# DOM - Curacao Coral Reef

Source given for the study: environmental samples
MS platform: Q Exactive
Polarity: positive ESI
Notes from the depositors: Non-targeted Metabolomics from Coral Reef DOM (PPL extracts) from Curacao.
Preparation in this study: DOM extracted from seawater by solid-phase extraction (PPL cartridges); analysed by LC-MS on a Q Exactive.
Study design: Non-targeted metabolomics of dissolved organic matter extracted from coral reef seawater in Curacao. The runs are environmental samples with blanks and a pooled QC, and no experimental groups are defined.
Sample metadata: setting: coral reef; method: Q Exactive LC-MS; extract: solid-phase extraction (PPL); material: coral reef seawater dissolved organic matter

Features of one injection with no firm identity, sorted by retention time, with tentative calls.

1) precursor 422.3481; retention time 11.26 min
strong (>30%): 117.0547 [C5H9O3+]
medium (5-30%): 85.1014 [C6H13+] 87.0442 [C4H7O2+] 89.0598 163.0968 [C7H15O4+] 223.1178 [C9H19O6+]
weak (<5%): 103.0389 [C4H7O3+] 103.0753 133.0861 149.0235 199.1481 [C15H19+]
Assignment: Tentatively methyl 2-[2-[2-(2-tridecoxyethoxy)ethoxy]ethoxy]acetate, CCCCCCCCCCCCCOCCOCCOCCOCC(=O)OC or a related isomer (C22H44O6, [M+NH4]+). Class: Carboxylic acids and derivatives.
Structure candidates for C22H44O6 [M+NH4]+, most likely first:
methyl 2-[2-[2-(2-tridecoxyethoxy)ethoxy]ethoxy]acetate, CCCCCCCCCCCCCOCCOCCOCCOCC(=O)OC, p=62%
not listed, p=38%

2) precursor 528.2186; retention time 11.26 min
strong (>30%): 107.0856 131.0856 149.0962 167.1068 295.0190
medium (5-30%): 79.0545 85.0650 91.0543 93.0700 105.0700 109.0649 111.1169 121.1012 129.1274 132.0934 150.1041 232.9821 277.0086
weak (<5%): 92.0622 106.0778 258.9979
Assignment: Fragments with one fitting formula: 167.1068 C10H15O2+, 149.0962 C10H13O+, 131.0856 C10H11+, 129.1274 C8H17O+, 121.1012 C9H13+, 111.1169 C8H15+, 109.0649 C7H9O+, 107.0856 C8H11+, 105.0700 C8H9+, 93.0700 C7H9+, 91.0543 C7H7+, 85.0650 C5H9O+, 79.0545 C6H7+. Tentative formulas, best first: C25H39NO7PS+, score 0.12.

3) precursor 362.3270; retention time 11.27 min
strong (>30%): 81.0701 [C6H9+] 95.0855 [C7H11+] 103.0389 [C4H7O3+] 115.1118 [C7H15O+] 149.0447 173.1542 [C10H21O2+] 213.1850
medium (5-30%): 83.0857 [C6H11+] 85.1013 [C6H13+] 87.0441 [C4H7O2+] 89.0235 [C3H5O3+] 97.1010 [C7H13+] 109.1011 [C8H13+] 117.0545 [C5H9O3+] 117.0910 [C6H13O2+] 137.1326 [C10H17+] 186.9481 191.1639 [C10H23O3+] 231.1965 [C13H27O3+] 245.2111 [C14H29O3+] 313.2165 344.2386 345.2999 [C20H41O4+ (loss of NH3)]
weak (<5%): 91.0539 [C7H7+] 121.1007 [C9H13+] 227.1965 360.2549
Assignment: Likely formula C20H40O4 ([M+NH4]+, ion C20H44NO4+).

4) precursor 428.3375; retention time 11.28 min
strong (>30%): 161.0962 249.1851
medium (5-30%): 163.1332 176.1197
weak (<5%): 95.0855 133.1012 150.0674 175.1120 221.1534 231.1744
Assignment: Composition C24H46NO5+; not identified further. A better scan would help confirm this. Some main peaks are unassigned, so the spectrum may be mixed.

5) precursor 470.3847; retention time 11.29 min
strong (>30%): 243.1957 [C14H27O3+]
medium (5-30%): 81.0701 [C6H9+] 89.0599 93.0700 [C7H9+] 95.0856 [C7H11+] 99.0807 [C6H11O+] 107.0854 [C8H11+] 109.1016 [C8H13+] 111.1171 [C8H15+] 119.0855 [C9H11+] 121.1013 [C9H13+] 133.1014 [C10H13+] 135.1171 [C10H15+] 145.1222 [C8H17O2+] 173.1328 [C13H17+] 175.1485 [C13H19+] 199.1695 [C12H23O2+] 210.1850 [C13H24NO+] 219.1383 [C14H19O2+] 219.1746 [C15H23O+] 230.2114 [C13H28NO2+] 237.1489 [C14H21O3+] 470.3821 [C27H52NO5+ (precursor)]
weak (<5%): 91.0542 [C7H7+] 99.1171 [C7H15+] 105.0701 [C8H9+] 263.1646 453.3600
Assignment: Tentative composition C27H52NO5+.

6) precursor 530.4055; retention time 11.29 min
strong (>30%): 107.0856 [C8H11+] 131.0856 [C10H11+] 149.0962 [C10H13O+] 167.1068 [C10H15O2+] 295.0190 295.2268 [C18H31O3+]
medium (5-30%): 79.0544 [C6H7+] 81.0700 [C6H9+] 85.0650 [C5H9O+] 91.0544 [C7H7+] 93.0699 [C7H9+] 95.0856 [C7H11+] 97.0648 [C6H9O+] 105.0700 [C8H9+] 109.0648 [C7H9O+] 109.1012 [C8H13+] 111.1170 [C8H15+] 121.1012 [C9H13+] 125.0963 [C8H13O+] 135.1168 [C10H15+] 150.0999 168.1102 173.1174 [C9H17O3+] 277.0088 277.2165 [C18H29O2+] 279.1960 [C17H27O3+] 309.2417 [C19H33O3+] 327.2532 [C19H35O4+]
Assignment: Likely formula C29H52O7 ([M+NH4]+, ion C29H56NO7+). A better scan would help confirm this.

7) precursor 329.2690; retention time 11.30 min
strong (>30%): 121.1012 [C9H13+] 139.1118 [C9H15O+] 217.1437 [C11H21O4+]
medium (5-30%): 81.0701 [C6H9+] 93.0700 [C7H9+] 97.1012 [C7H13+] 111.1170 [C8H15+] 149.0962 [C10H13O+] 171.1380 [C10H19O2+] 203.1278 [C10H19O4+]
weak (<5%): 95.0855 [C7H11+] 97.0651 [C6H9O+] 107.0857 [C8H11+] 127.1118 131.0855 [C10H11+] 167.1063 185.1173 199.1327 [C11H19O3+]
Assignment: Tentatively 10-O-hexyl 1-O-propyl decanedioate, CCCCCCOC(=O)CCCCCCCCC(=O)OCCC or a related isomer (C19H36O4, [M+H]+). Class: Fatty Acyls.

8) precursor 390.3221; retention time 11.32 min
strong (>30%): 75.0444 [C3H7O2+] 109.1012 [C8H13+] 111.1169 [C8H15+] 139.1117 [C9H15O+] 155.1067 [C9H15O2+] 171.1381 [C10H19O2+] 173.1173 [C9H17O3+] 187.1331 [C10H19O3+] 213.1486 [C12H21O3+] 229.1436 390.3166
medium (5-30%): 81.0701 [C6H9+] 83.0857 [C6H11+] 93.0700 [C7H9+] 95.0856 [C7H11+] 97.1011 [C7H13+] 107.0856 [C8H11+] 113.0961 [C7H13O+] 119.0855 [C9H11+] 121.1012 [C9H13+] 137.0962 [C9H13O+] 157.1224 [C9H17O2+] 186.1491 [C10H20NO2+] 189.1481 [C10H21O3+] 199.1693 [C12H23O2+] 211.1483 [C16H19+] 261.1700 [C13H25O5+] 349.2551
Assignment: Tentative composition C21H44NO5+.

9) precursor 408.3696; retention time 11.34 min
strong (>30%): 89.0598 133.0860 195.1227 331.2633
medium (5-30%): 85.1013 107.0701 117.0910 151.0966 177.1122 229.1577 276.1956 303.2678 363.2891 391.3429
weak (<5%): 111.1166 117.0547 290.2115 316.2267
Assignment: Neutral losses: NH3 to 391.3429. Fragments with one fitting formula: 151.0966 C6H15O4+, 133.0860 C6H13O3+, 117.0910 C6H13O2+, 107.0701 C4H11O3+, 89.0598 C4H9O2+, 85.1013 C6H13+. Often a marker: 133.0860 (polyethylene glycol unit), 89.0598 (polyethylene glycol unit); isomers are possible.

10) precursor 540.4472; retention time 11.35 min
strong (>30%): 89.0598 133.0860
medium (5-30%): 85.1013 [C6H13+] 97.1013 [C7H13+] 117.0911 [C6H13O2+] 177.1122 285.2789 [C18H37O2+] 327.2015 [C14H31O8+] 523.4203 [C28H59O8+ (loss of NH3)]
weak (<5%): 83.0857 [C6H11+] 87.0442 111.1169 [C8H15+] 329.3057
Assignment: Tentatively CCCCCCCCCCCCCCOCCOCCOCCOCCOCCOCCOCCO or a related isomer (C28H58O8, [M+NH4]+). Class: Organooxygen compounds.
Structure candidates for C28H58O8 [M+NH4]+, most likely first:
CCCCCCCCCCCCCCOCCOCCOCCOCCOCCOCCOCCO, p=53%
not listed, p=47%

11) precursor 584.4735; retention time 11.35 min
strong (>30%): 89.0598 [C4H9O2+] 133.0858 [C6H13O3+]
medium (5-30%): 83.0858 [C6H11+] 85.0650 [C5H9O+] 85.1014 [C6H13+] 87.0442 [C4H7O2+] 93.0700 [C7H9+] 95.0857 [C7H11+] 97.1012 [C7H13+] 105.0698 [C8H9+] 107.0857 [C8H11+] 109.1013 [C8H13+] 111.0804 [C7H11O+] 111.1168 [C8H15+] 117.0909 [C6H13O2+] 119.0856 [C9H11+] 121.1014 [C9H13+] 133.1015 [C10H13+] 135.1168 [C10H15+] 143.0857 [C11H11+] 145.1018 [C11H13+] 147.1167 [C11H15+] 159.1172 [C12H15+] 177.1119 [C8H17O4+] 187.1124 [C13H15O+] 193.1586 [C13H21O+] 199.1694 [C12H23O2+] 567.4507
Assignment: Tentative composition C30H66NO9+.
Structure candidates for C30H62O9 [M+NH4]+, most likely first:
CCCCCCCCCCCCCCOCCOCCOCCOCCOCCOCCOCCOCCO, p=45%
not listed, p=55%

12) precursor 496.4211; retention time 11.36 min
strong (>30%): 89.0598 133.0860
medium (5-30%): 85.1013 [C6H13+] 177.1122 283.1753 [C12H27O7+] 285.2788 479.3943 [C26H55O7+ (loss of NH3)]
weak (<5%): 83.0857 [C6H11+] 97.1013 [C7H13+] 111.1169 [C8H15+] 329.3051
Assignment: Tentatively 3,6,9,12,15,18-Hexaoxadotriacontan-1-ol, CCCCCCCCCCCCCCOCCOCCOCCOCCOCCOCCO or a related isomer (C26H54O7, [M+NH4]+). Class: Organooxygen compounds.
Structure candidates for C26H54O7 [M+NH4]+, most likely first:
3,6,9,12,15,18-Hexaoxadotriacontan-1-ol, CCCCCCCCCCCCCCOCCOCCOCCOCCOCCOCCO, p=59%
not listed, p=41%

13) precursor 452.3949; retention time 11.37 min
strong (>30%): 89.0598 133.0859
medium (5-30%): 85.1013 [C6H13+] 177.1121 239.1489 [C10H23O6+] 435.3679 [C24H51O6+ (loss of NH3)]
weak (<5%): 83.0857 97.1012 [C7H13+] 111.1169 151.0965 [C6H15O4+] 195.1226 285.2788
Assignment: [M+NH4]+ of C24H50O6; probably CCCCCCCCCCCCCCOCCOCCOCCOCCOCCO or a near isomer. Class: Organooxygen compounds.
Structure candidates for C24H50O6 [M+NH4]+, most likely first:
CCCCCCCCCCCCCCOCCOCCOCCOCCOCCO, p=73%
not listed, p=27%

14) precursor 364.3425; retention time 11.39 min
strong (>30%): 89.0598 151.0965 [C6H15O4+]
medium (5-30%): 85.1013 [C6H13+] 107.0703 [C4H11O3+] 133.0859 347.3156 [C20H43O4+ (loss of NH3)]
Assignment: Tentatively 2-[2-(2-tetradecoxyethoxy)ethoxy]ethanol, CCCCCCCCCCCCCCOCCOCCOCCO or a related isomer (C20H42O4, [M+NH4]+). Class: Organooxygen compounds.
Structure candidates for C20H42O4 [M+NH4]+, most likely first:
2-[2-(2-tetradecoxyethoxy)ethoxy]ethanol, CCCCCCCCCCCCCCOCCOCCOCCO, p=61%
not listed, p=39%

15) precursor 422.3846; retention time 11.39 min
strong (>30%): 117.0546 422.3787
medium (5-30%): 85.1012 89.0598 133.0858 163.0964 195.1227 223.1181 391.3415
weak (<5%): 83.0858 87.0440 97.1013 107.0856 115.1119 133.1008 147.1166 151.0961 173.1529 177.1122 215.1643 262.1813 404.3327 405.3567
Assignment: Neutral losses: CH5N to 391.3415. Fragments with one fitting formula: 163.0964 C7H15O4+, 133.0858 C6H13O3+, 117.0546 C5H9O3+, 115.1119 C7H15O+, 89.0598 C4H9O2+, 87.0440 C4H7O2+, 85.1012 C6H13+, 83.0858 C6H11+. Often a marker: 89.0598 (polyethylene glycol unit); isomers are possible.

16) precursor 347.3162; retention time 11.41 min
strong (>30%): 89.0598 151.0964 [C6H15O4+]
medium (5-30%): 85.1012 [C6H13+] 107.0702 [C4H11O3+] 133.0859
weak (<5%): 83.0857
Assignment: [M+H]+ of C20H42O4; probably 2-[2-(2-tetradecoxyethoxy)ethoxy]ethanol, CCCCCCCCCCCCCCOCCOCCOCCO or a near isomer. Class: Organooxygen compounds.
Structure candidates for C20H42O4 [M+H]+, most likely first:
2-[2-(2-tetradecoxyethoxy)ethoxy]ethanol, CCCCCCCCCCCCCCOCCOCCOCCO, p=72%
not listed, p=28%

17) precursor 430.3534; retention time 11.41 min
strong (>30%): 81.0701 [C6H9+] 83.0857 [C6H11+] 95.0856 [C7H11+] 97.1013 [C7H13+] 101.0598 [C5H9O2+] 109.1012 [C8H13+] 245.2266 263.2372 281.2476 [C18H33O2+] 299.2581 [C18H35O3+]
medium (5-30%): 83.0493 [C5H7O+] 93.0700 [C7H9+] 107.0856 [C8H11+] 111.1169 [C8H15+] 119.0856 [C9H11+] 121.1012 [C9H13+] 123.1168 [C9H15+] 133.1012 [C10H13+] 135.1169 [C10H15+] 141.1275 [C9H17O+] 147.1169 [C11H15+] 149.1326 [C11H17+] 155.1432 [C10H19O+] 161.1327 [C12H17+] 163.1481 [C12H19+] 179.1431 [C12H19O+] 313.2737 [C19H37O3+] 430.3517 [C24H48NO5+ (precursor)]
Assignment: Likely formula C24H44O5 ([M+NH4]+, ion C24H48NO5+). A better scan would help confirm this.
Structure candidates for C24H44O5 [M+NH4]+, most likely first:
CCCCCCCCCCCCCCCCC1(OC)C=CC(CC(=O)OC)OO1, p=14%
not listed, p=86%

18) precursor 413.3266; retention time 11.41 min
strong (>30%): 81.0700 [C6H9+] 83.0857 [C6H11+] 95.0857 [C7H11+] 97.1013 [C7H13+] 101.0598 [C5H9O2+] 109.1012 [C8H13+] 243.1957 [C14H27O3+] 245.2263 263.2376 [C18H31O+] 299.2579 [C18H35O3+]
medium (5-30%): 83.0492 [C5H7O+] 85.1013 [C6H13+] 93.0699 [C7H9+] 107.0857 [C8H11+] 111.1169 [C8H15+] 119.0856 [C9H11+] 121.1013 [C9H13+] 123.1168 [C9H15+] 133.1011 [C10H13+] 135.1170 [C10H15+] 137.1327 [C10H17+] 147.1169 [C11H15+] 151.1119 [C10H15O+] 155.1431 [C10H19O+] 161.1323 [C12H17+] 165.1273 [C11H17O+] 189.1645 [C14H21+] 281.2477 [C18H33O2+]
Assignment: Likely formula C24H44O5 ([M+H]+, ion C24H45O5+).

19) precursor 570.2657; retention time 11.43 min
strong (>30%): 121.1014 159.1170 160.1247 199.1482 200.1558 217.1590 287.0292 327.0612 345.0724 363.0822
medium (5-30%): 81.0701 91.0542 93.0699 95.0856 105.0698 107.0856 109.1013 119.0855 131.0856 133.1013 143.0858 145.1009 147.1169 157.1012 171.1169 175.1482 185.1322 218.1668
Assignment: Fragments with one fitting formula: 171.1169 C13H15+, 159.1170 C12H15+, 157.1012 C12H13+, 147.1169 C11H15+, 145.1009 C11H13+, 143.0858 C11H11+, 133.1013 C10H13+, 131.0856 C10H11+, 121.1014 C9H13+, 119.0855 C9H11+, 109.1013 C8H13+, 107.0856 C8H11+, 105.0698 C8H9+, 95.0856 C7H11+, 93.0699 C7H9+, 91.0542 C7H7+, 81.0701 C6H9+. Often a marker: 91.0542 (benzyl or tropylium); isomers are possible.
